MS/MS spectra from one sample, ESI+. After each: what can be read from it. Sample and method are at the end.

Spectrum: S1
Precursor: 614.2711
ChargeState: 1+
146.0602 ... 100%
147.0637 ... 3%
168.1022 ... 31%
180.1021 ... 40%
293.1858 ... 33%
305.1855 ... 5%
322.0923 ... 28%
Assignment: Candidate ion formulas, none certain: C31H40N3O10+ (score 0.08, explains 97%). It comes off at 193 s.

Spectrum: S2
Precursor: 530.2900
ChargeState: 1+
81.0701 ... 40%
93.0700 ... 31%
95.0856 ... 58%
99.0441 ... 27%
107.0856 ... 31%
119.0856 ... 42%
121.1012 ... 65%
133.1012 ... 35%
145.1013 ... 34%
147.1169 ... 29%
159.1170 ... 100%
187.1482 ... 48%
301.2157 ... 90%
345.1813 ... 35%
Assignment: Candidate ion formulas, none certain: C33H40NO5+ (score 0.57, explains 92%); C26H45NO8P+ (score 0.16, explains 100%). Assuming C33H40NO5+: assigned ions: 301.2157 C20H29O2+, 187.1482 C14H19+, 159.1170 C12H15+, 147.1169 C11H15+, 145.1013 C11H13+, 133.1012 C10H13+, 121.1012 C9H13+, 119.0856 C9H11+, 107.0856 C8H11+, 99.0441 C5H7O2+, 95.0856 C7H11+, 93.0700 C7H9+, 81.0701 C6H9+. It comes off at 203 s.

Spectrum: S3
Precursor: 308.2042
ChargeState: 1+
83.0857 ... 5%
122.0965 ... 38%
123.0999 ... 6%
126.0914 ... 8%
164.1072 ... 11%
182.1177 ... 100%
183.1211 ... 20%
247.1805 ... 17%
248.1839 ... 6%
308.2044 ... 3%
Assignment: Small ions: 122.0965 C8H12N+, 83.0857 C6H11+. It comes off at 210 s.

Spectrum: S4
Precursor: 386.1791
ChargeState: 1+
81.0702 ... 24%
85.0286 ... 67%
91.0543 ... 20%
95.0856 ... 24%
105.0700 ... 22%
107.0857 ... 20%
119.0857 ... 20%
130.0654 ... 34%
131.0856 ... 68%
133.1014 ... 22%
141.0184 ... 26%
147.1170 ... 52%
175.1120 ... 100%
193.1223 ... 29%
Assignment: Small ions: 147.1170 C11H15+, 133.1014 C10H13+, 131.0856 C10H11+, 130.0654 C9H8N+, 119.0857 C9H11+, 107.0857 C8H11+, 105.0700 C8H9+, 95.0856 C7H11+, 91.0543 C7H7+, 85.0286 C4H5O2+, 81.0702 C6H9+. Candidate ion formulas, none certain: C22H28NO3S+ (score 0.36, explains 95%); C18H28NO8+ (score 0.15, explains 100%); C16H29NNaO8+ (score 0.08, explains 100%). It comes off at 217 s.

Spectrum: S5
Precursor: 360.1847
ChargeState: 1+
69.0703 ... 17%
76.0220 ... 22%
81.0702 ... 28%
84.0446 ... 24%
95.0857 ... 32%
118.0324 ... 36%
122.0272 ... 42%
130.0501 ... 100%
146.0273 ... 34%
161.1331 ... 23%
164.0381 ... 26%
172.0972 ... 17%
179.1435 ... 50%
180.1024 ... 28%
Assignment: Ion C17H30NO5S+, likely [M+H]+ of C17H29NO5S; structure open. Class: Carboxylic acids and derivatives. It comes off at 268 s.
Fragment ions: 69.0703: C5H9+; 76.0220: C2H6NS+; 81.0702: C6H9+; 84.0446: C4H6NO+; 95.0857: C7H11+; 118.0324: C4H8NOS+; 122.0272: C3H8NO2S+; 130.0501: C5H8NO3+; 146.0273: C5H8NO2S+; 161.1331: C12H17+; 164.0381: C5H10NO3S+; 172.0972: C8H14NO3+; 179.1435: C12H19O+; 180.1024: C10H14NO2+
Candidates for C17H29NO5S [M+H]+, with the chance of each: 0.10 CCCCCCCC=CC(CC(=O)O)SCC(NC(C)=O)C(=O)O (in silico); 0.03 CCCCCCCCC1OC(=O)CC1SCC(NC(C)=O)C(=O)O (in silico); 0.87 other

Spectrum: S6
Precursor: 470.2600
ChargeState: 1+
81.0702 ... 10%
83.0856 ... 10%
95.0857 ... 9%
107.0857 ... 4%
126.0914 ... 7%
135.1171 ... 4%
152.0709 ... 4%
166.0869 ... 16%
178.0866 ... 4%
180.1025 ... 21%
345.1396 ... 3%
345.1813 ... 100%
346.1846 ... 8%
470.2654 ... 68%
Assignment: Small ions: 95.0857 C7H11+, 83.0856 C6H11+, 81.0702 C6H9+. It comes off at 270 s.

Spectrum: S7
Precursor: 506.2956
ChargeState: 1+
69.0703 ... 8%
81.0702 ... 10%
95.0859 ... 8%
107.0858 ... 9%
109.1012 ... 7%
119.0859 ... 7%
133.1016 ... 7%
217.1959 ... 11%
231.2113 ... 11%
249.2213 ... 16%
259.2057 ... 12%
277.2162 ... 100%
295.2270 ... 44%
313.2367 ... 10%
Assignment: Ion C24H44NO10+, likely [M+NH4]+ of C24H40O10; structure open. It comes off at 282 s.
Fragment ions: 69.0703: C5H9+; 81.0702: C6H9+; 95.0859: C7H11+; 107.0858: C8H11+; 109.1012: C8H13+; 119.0859: C9H11+; 133.1016: C10H13+; 217.1959: C16H25+; 231.2113: C17H27+; 249.2213: C17H29O+; 259.2057: C18H27O+; 277.2162: C18H29O2+; 295.2270: C18H31O3+; 313.2367: C18H33O4+

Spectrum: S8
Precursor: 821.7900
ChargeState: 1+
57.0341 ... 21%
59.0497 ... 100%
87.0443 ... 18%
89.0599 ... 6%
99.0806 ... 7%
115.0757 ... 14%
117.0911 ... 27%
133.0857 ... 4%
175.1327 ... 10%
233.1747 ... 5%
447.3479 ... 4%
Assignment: Small ions: 115.0757 C6H11O2+, 99.0806 C6H11O+, 89.0599 C4H9O2+, 87.0443 C4H7O2+, 59.0497 C3H7O+, 57.0341 C3H5O+. It comes off at 399 s.

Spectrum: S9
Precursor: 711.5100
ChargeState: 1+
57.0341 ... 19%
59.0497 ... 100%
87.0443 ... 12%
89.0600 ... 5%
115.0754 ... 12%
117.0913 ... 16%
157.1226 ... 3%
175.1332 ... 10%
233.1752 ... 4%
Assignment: Small ions: 117.0913 C6H13O2+, 87.0443 C4H7O2+, 59.0497 C3H7O+, 57.0341 C3H5O+. It comes off at 435 s.

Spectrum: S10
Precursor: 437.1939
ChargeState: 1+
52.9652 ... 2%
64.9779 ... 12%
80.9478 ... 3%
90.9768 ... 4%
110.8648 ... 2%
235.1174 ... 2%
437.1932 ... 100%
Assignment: Best ion formula, uncertain: C24H30NaO6+. It comes off at 448 s.

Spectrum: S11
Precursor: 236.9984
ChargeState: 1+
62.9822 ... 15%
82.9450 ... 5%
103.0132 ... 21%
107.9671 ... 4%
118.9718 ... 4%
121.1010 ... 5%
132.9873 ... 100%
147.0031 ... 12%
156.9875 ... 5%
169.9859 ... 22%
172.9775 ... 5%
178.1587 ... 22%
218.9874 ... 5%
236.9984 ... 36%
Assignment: Candidate ion formulas, none certain: C7H10O5PS+ (score 0.16, explains 48%). It comes off at 461 s.

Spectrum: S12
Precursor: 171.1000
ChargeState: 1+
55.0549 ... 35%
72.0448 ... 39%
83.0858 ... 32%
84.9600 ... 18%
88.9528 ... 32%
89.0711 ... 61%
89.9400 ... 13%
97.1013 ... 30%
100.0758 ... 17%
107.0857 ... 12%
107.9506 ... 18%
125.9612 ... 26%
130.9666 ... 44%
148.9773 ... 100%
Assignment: Small ions: 107.0857 C8H11+, 97.1013 C7H13+, 83.0858 C6H11+. It comes off at 500 s.

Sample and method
Organism: Homo sapiens
Mass spectrometer: Q Exactive
Run details: method: C18 positive ESI, Q Exactive; clinical group: healthy; material: urine; extract: methanol
Dataset: Amerindians UrbanizationGradient
Accession: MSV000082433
